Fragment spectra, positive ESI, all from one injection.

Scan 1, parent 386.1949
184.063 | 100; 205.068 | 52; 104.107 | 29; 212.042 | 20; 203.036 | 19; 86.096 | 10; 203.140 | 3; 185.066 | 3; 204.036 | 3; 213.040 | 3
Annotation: By mass alone: 104.107 C5H14NO+, 86.096 C5H12N+. Possible markers: 104.107 (choline). It comes off at 1.4 min.

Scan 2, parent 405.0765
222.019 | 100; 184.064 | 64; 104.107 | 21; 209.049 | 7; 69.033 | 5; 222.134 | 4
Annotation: By mass alone: 104.107 C5H14NO+. Possible markers: 104.107 (choline). It comes off at 1.4 min.

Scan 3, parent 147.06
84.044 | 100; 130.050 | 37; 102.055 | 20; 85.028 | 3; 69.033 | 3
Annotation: By mass alone: 84.044 C4H6NO+. Possible markers: 84.044 (glutamate or glutamine fragment). It comes off at 1.4 min.

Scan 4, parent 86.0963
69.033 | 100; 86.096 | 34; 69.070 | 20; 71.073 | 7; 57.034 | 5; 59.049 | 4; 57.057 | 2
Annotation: By mass alone: 69.070 C5H9+. It comes off at 1.4 min.

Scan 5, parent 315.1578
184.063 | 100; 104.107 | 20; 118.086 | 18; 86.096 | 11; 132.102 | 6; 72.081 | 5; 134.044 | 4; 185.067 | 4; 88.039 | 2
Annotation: By mass alone: 118.086 C5H12NO2+, 104.107 C5H14NO+, 86.096 C5H12N+, 72.081 C4H10N+. Possible markers: 104.107 (choline). It comes off at 1.4 min.

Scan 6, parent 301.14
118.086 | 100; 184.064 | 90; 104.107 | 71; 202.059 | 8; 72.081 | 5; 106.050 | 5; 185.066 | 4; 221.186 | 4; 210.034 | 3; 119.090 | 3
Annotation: By mass alone: 118.086 C5H12NO2+, 104.107 C5H14NO+, 72.081 C4H10N+. Possible markers: 104.107 (choline). It comes off at 1.4 min.

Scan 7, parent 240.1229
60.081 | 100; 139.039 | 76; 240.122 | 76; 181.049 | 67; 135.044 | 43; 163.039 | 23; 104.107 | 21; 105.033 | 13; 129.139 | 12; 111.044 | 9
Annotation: By mass alone: 104.107 C5H14NO+, 60.081 C3H10N+. Possible markers: 104.107 (choline). It comes off at 1.5 min.

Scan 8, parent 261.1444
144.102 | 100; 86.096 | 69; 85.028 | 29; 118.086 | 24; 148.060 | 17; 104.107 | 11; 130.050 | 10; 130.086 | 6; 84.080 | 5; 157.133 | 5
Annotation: By mass alone: 130.050 C5H8NO3+, 118.086 C5H12NO2+, 104.107 C5H14NO+, 86.096 C5H12N+, 85.028 C4H5O2+, 84.080 C5H10N+. Possible markers: 86.096 (leucine or isoleucine immonium). It comes off at 1.5 min.

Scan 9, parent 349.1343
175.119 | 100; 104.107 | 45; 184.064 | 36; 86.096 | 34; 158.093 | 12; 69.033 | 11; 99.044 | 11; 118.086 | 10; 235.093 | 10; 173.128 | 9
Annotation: By mass alone: 118.086 C5H12NO2+, 104.107 C5H14NO+, 86.096 C5H12N+. Possible markers: 104.107 (choline), 86.096 (leucine or isoleucine immonium). It comes off at 1.5 min.

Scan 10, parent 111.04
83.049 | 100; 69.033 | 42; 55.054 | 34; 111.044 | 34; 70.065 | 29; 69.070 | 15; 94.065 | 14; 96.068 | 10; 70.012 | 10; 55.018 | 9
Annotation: By mass alone: 55.054 C4H7+. It comes off at 1.5 min.

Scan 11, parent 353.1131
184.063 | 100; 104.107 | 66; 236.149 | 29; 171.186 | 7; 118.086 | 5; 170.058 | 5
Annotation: By mass alone: 104.107 C5H14NO+. Possible markers: 104.107 (choline). It comes off at 1.5 min.

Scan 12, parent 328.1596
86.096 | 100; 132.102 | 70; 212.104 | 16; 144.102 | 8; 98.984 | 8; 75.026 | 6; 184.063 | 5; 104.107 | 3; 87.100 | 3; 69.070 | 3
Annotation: By mass alone: 86.096 C5H12N+. Possible markers: 86.096 (leucine or isoleucine immonium). It comes off at 1.5 min.

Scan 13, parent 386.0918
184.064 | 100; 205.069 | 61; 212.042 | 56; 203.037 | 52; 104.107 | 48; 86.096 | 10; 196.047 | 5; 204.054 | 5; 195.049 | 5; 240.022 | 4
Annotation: By mass alone: 104.107 C5H14NO+, 86.096 C5H12N+. Possible markers: 104.107 (choline). It comes off at 1.5 min.

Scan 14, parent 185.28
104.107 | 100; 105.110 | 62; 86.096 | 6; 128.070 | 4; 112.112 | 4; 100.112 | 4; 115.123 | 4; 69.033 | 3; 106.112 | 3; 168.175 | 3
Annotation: Not annotated. It comes off at 1.5 min.

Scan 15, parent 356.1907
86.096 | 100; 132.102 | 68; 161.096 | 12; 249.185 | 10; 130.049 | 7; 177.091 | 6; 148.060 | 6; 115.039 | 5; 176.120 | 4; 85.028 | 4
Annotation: By mass alone: 130.049 C5H8NO3+, 86.096 C5H12N+. Possible markers: 86.096 (leucine or isoleucine immonium). It comes off at 1.5 min.

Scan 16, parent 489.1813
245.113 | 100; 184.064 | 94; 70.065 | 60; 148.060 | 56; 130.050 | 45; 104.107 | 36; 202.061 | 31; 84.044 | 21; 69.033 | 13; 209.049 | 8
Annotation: By mass alone: 130.050 C5H8NO3+, 104.107 C5H14NO+, 84.044 C4H6NO+, 70.065 C4H8N+. Possible markers: 104.107 (choline), 84.044 (glutamate or glutamine fragment), 70.065 (proline immonium). It comes off at 1.5 min.

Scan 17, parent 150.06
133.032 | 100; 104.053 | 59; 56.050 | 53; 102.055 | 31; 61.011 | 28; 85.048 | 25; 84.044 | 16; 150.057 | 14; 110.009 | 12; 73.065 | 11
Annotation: By mass alone: 102.055 C4H8NO2+, 56.050 C3H6N+. It comes off at 1.5 min.

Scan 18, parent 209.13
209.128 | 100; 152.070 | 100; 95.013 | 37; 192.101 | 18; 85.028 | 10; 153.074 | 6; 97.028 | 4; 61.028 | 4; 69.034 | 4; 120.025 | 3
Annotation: By mass alone: 95.013 C5H3O2+, 85.028 C4H5O2+. It comes off at 1.5 min.

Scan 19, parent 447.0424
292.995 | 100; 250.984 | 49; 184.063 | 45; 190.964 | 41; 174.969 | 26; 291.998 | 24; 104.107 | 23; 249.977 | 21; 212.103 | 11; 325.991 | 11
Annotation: Likely inorganic or metal-containing ion. (p = 0.80). It comes off at 1.5 min.

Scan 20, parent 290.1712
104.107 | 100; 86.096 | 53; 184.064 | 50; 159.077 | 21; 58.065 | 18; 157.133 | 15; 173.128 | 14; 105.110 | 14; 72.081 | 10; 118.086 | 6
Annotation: By mass alone: 118.086 C5H12NO2+, 104.107 C5H14NO+, 86.096 C5H12N+, 72.081 C4H10N+, 58.065 C3H8N+. Possible markers: 104.107 (choline), 86.096 (leucine or isoleucine immonium). It comes off at 1.5 min.

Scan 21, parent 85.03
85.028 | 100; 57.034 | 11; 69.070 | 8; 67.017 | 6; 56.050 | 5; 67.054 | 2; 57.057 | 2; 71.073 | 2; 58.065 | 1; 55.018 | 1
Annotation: By mass alone: 57.034 C3H5O+, 55.018 C3H3O+. It comes off at 1.5 min.

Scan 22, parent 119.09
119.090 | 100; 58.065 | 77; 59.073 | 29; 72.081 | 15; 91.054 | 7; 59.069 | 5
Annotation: No confident match or formula. It comes off at 1.6 min.

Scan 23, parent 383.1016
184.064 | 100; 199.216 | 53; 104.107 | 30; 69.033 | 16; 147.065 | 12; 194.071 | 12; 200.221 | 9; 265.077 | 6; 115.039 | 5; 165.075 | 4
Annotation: By mass alone: 115.039 C5H7O3+, 104.107 C5H14NO+. Possible markers: 104.107 (choline). It comes off at 1.6 min.

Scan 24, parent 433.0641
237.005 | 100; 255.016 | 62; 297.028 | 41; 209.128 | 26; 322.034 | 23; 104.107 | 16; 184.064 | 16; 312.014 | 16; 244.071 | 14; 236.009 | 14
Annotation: By mass alone: 104.107 C5H14NO+. Possible markers: 104.107 (choline). It comes off at 1.6 min.

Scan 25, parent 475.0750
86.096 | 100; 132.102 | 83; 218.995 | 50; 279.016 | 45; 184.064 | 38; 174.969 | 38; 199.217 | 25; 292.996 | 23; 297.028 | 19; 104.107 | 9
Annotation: By mass alone: 104.107 C5H14NO+, 86.096 C5H12N+. Possible markers: 86.096 (leucine or isoleucine immonium). It comes off at 1.6 min.

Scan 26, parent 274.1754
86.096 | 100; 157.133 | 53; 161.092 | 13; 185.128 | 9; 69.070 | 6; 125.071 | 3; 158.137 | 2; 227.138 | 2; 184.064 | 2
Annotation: By mass alone: 86.096 C5H12N+, 69.070 C5H9+. Possible markers: 86.096 (leucine or isoleucine immonium). It comes off at 1.6 min.

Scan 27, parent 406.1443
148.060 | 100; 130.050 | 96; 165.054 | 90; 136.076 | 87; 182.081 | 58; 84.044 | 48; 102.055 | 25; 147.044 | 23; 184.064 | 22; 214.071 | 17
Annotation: By mass alone: 130.050 C5H8NO3+, 102.055 C4H8NO2+, 84.044 C4H6NO+. Possible markers: 84.044 (glutamate or glutamine fragment). It comes off at 1.6 min.

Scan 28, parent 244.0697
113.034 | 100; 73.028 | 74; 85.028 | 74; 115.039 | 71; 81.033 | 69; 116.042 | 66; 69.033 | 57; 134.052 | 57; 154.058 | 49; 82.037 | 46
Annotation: By mass alone: 115.039 C5H7O3+, 85.028 C4H5O2+, 73.028 C3H5O2+. It comes off at 1.6 min.

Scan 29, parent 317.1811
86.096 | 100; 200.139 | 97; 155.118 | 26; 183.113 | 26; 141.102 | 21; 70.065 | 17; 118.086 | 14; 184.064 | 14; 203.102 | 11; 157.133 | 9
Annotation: By mass alone: 118.086 C5H12NO2+, 86.096 C5H12N+, 70.065 C4H8N+. Possible markers: 86.096 (leucine or isoleucine immonium), 70.065 (proline immonium). It comes off at 1.6 min.

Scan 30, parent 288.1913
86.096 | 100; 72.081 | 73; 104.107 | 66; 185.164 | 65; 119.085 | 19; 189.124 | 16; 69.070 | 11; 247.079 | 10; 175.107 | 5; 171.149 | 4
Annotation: By mass alone: 119.085 C9H11+, 104.107 C5H14NO+, 86.096 C5H12N+, 72.081 C4H10N+, 69.070 C5H9+. Possible markers: 104.107 (choline), 86.096 (leucine or isoleucine immonium). It comes off at 1.6 min.

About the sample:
The study covers: Bacteria, Fungi
Acquired on: Q Exactive Plus
Preparation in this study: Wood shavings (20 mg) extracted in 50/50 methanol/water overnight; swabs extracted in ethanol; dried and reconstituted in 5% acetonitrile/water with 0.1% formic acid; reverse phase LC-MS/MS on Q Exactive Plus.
Extract: ethanol swab extract
Method: reverse phase LC-MS/MS, Q Exactive Plus
Material: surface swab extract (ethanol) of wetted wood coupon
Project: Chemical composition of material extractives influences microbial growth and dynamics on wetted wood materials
Keywords: metabolomics, built environment, wood
